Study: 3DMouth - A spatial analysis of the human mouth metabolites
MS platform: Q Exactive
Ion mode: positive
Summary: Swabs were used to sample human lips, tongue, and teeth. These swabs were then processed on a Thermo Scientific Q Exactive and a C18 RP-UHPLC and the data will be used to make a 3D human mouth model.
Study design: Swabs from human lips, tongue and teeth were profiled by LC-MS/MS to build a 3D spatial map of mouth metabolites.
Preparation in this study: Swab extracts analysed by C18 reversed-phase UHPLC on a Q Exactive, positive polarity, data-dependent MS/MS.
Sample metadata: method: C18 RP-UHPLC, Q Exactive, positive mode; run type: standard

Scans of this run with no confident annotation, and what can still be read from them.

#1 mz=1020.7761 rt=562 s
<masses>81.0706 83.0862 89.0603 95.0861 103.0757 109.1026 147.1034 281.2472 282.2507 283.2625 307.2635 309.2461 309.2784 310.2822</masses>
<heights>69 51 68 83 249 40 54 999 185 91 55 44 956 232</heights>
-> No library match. No confident formula. Small ions: 89.0603 C4H9O2+, 83.0862 C6H11+.

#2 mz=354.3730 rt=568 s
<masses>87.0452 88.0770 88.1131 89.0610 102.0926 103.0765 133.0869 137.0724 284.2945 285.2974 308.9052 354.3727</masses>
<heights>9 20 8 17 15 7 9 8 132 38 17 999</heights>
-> Ion C23H48NO+, likely [M+H]+ of C23H47NO; structure open. Likely class: Fatty Acyls.
Peak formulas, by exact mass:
  354.3727: C23H48NO+ precursor
  284.2945: C18H38NO+
  102.0926: C5H12NO+
  88.1131: C5H14N+
  88.0770: C4H10NO+
Chance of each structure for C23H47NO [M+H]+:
  amylamine-C18:0, CCCCCCCCCCCCCCCCCC(=O)NCCCCC (11%)
  N-(3-methylbutyl)octadecanamide, CCCCCCCCCCCCCCCCCC(=O)NCCC(C)C (9%)
  CCCCCCCCCCCCCCCCCC(=O)NCC(C)CC (in silico) (7%)
  not listed (73%)

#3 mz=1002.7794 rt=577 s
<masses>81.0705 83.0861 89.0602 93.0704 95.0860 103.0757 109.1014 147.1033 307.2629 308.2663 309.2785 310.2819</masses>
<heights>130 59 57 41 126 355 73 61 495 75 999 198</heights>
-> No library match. No confident formula. Small ions: 89.0602 C4H9O2+, 83.0861 C6H11+.

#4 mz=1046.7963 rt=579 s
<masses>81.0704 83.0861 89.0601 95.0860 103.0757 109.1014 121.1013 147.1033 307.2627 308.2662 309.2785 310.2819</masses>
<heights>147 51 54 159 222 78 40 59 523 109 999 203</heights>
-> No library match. No confident formula. Small ions: 89.0601 C4H9O2+, 83.0861 C6H11+.

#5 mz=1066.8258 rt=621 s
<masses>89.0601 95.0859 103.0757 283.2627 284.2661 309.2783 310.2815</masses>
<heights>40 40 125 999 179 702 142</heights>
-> Ion C58H116NO15+, likely [M+NH4]+ of C58H112O15; structure open.
Peak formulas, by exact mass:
  309.2783: C20H37O2+
  283.2627: C18H35O2+
  103.0757: C5H11O2+
  95.0859: C7H11+
Chance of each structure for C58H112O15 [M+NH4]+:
  CCCCCCCCC=CCCCCCCCC(=O)OCCOCCOCCOCCOCCOCCOCCOCCOCCOCCOCCOCCOC(=O)CCCCCCCCCCCCCCC (in silico) (18%)
  not listed (82%)

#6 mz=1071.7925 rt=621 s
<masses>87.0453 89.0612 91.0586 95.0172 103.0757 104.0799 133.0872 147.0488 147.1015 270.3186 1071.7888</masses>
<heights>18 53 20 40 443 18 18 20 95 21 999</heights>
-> Ion formula probably C58H112NaO15+. This ion alone may not settle the call.
Peak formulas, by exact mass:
  1071.7888: C58H112NaO15+ precursor
  147.1015: C7H15O3+
  103.0757: C5H11O2+
  87.0453: C4H7O2+

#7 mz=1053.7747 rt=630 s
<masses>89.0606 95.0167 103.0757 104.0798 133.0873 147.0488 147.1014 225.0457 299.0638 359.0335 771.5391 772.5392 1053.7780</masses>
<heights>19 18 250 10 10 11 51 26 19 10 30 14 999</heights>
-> Ion C58H110NaO14+, likely [M+Na]+ of C58H110O14; structure open. This ion alone may not settle the call.
Peak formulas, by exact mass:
  1053.7780: C58H110NaO14+ precursor
  299.0638: C9H15O11+
  147.1014: C7H15O3+
  103.0757: C5H11O2+

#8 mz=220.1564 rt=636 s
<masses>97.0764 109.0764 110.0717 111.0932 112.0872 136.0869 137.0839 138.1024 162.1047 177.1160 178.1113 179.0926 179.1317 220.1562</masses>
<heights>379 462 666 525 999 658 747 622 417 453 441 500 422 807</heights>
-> Ion formula probably C11H18N5+.
Peak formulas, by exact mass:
  220.1562: C11H18N5+ precursor
  179.1317: C9H15N4+
  178.1113: C8H12N5+
  177.1160: C9H13N4+
  162.1047: C9H12N3+
  138.1024: C7H12N3+
  137.0839: C6H9N4+
  136.0869: C7H10N3+
  112.0872: C5H10N3+
  111.0932: C6H11N2+
  110.0717: C5H8N3+
  109.0764: C6H9N2+
  97.0764: C5H9N2+

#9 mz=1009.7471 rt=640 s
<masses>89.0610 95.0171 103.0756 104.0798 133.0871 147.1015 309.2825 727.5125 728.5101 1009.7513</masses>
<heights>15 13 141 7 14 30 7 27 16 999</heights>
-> Ion formula probably C56H106NaO13+. This ion alone may not settle the call.
Peak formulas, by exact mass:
  1009.7513: C56H106NaO13+ precursor
  309.2825: C20H37O2+
  147.1015: C7H15O3+
  103.0756: C5H11O2+

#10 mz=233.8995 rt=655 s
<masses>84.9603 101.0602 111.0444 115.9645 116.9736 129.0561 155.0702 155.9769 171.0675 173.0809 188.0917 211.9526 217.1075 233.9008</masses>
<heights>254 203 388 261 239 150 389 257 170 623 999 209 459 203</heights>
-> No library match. No confident formula.

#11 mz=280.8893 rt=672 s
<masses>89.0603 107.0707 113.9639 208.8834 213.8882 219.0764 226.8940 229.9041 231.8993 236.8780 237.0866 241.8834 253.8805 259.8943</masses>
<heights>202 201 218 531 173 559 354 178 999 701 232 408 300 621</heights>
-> Reads as inorganic or metal-containing ion.

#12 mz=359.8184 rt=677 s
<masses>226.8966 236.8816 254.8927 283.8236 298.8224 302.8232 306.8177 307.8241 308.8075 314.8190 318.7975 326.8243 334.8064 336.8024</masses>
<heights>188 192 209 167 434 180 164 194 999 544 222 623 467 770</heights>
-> Reads as inorganic or metal-containing ion.
